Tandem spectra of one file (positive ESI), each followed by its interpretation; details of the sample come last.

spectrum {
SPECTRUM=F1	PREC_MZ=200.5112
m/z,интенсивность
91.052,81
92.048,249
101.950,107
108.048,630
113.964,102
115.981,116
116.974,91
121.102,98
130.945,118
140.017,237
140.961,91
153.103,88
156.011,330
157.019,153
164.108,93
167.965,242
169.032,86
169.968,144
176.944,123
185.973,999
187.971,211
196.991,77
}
No annotation. Observed at 2.9 min.

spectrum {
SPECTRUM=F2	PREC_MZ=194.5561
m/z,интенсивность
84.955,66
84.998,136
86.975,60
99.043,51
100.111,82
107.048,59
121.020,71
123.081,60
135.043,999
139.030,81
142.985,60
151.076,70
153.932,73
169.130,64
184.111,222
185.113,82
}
No confident match or formula. Observed at 5.4 min.

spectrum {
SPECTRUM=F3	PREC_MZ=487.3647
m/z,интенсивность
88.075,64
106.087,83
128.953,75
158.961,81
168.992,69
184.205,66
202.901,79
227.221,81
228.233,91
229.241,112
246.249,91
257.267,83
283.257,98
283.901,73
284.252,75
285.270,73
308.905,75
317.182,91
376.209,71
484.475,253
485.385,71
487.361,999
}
Small ions: 106.087 C4H12NO2+, 88.075 C4H10NO+. Observed at 6.7 min.

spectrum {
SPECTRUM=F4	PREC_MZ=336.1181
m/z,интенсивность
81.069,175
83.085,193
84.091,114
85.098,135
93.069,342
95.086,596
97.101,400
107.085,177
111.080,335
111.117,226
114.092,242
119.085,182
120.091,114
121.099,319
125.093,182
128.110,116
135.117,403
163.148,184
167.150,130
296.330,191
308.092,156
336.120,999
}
Small ions: 135.117 C10H15+, 119.085 C9H11+, 114.092 C6H12NO+, 111.117 C8H15+, 107.085 C8H11+, 97.101 C7H13+, 95.086 C7H11+, 93.069 C7H9+, 83.085 C6H11+, 81.069 C6H9+. Tentative formulas, best first: C11H24NNaO7P+, score 0.10. Observed at 6.7 min.

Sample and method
Instrument: maXis
Study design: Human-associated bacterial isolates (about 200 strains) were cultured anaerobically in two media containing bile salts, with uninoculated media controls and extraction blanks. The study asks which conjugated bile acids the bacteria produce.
Run type: pooled QC
Method: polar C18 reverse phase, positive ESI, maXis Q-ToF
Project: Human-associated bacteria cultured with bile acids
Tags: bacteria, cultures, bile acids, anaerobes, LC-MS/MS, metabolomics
